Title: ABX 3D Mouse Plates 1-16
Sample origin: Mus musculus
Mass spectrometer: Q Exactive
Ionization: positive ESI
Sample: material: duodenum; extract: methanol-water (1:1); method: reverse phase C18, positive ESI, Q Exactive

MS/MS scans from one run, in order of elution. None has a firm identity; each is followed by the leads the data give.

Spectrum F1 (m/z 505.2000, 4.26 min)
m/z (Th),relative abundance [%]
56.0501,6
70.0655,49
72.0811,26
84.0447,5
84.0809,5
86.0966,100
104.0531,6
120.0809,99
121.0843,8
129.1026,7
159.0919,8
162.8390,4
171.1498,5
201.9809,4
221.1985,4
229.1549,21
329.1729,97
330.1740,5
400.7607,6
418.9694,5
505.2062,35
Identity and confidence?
Low-mass fragments fit 171.1498 C9H19N2O+, 159.0919 C10H11N2+, 120.0809 C8H10N+, 86.0966 C5H12N+, 84.0809 C5H10N+, 72.0811 C4H10N+, 70.0655 C4H8N+, 56.0501 C3H6N+. Formula: undetermined. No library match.

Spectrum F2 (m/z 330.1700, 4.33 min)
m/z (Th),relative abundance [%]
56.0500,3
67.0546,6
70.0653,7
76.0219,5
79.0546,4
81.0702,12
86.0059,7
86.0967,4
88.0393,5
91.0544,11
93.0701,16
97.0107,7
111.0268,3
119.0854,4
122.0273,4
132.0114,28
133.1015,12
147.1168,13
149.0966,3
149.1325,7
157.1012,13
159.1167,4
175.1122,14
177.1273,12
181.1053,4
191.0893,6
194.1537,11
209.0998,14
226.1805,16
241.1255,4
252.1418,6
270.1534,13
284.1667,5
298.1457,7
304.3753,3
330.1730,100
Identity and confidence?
Low-mass fragments fit 159.1167 C12H15+, 157.1012 C12H13+, 149.1325 C11H17+, 149.0966 C10H13O+, 147.1168 C11H15+, 133.1015 C10H13+, 119.0854 C9H11+, 93.0701 C7H9+, 91.0544 C7H7+, 88.0393 C3H6NO2+, 86.0967 C5H12N+, 81.0702 C6H9+, 79.0546 C6H7+, 70.0653 C4H8N+, 67.0546 C5H7+, 56.0500 C3H6N+. Formula: undetermined. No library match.

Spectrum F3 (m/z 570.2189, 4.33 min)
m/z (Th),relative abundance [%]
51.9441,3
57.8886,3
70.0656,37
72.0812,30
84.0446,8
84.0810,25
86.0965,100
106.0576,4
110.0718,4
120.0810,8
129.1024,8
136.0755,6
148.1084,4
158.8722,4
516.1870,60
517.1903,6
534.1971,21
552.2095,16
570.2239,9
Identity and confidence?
Neutral losses: H2O to 552.2095, 2 H2O to 534.1971, 3 H2O to 516.1870. Low-mass fragments fit 136.0755 C8H10NO+, 120.0810 C8H10N+, 86.0965 C5H12N+, 84.0810 C5H10N+, 84.0446 C4H6NO+, 72.0812 C4H10N+, 70.0656 C4H8N+. Formula: undetermined. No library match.
